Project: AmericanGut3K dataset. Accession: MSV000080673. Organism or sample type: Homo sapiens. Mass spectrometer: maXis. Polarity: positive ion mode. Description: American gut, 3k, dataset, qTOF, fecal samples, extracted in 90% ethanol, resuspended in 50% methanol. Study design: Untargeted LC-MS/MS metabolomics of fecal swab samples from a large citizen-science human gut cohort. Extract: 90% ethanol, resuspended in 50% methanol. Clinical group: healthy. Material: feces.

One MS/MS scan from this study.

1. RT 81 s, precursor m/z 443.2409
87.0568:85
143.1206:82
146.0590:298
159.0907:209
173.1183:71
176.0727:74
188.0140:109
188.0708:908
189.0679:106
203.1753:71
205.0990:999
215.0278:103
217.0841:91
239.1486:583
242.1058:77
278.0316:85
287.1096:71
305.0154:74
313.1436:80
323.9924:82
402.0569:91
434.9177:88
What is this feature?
By mass alone: 173.1183 C9H17O3+.
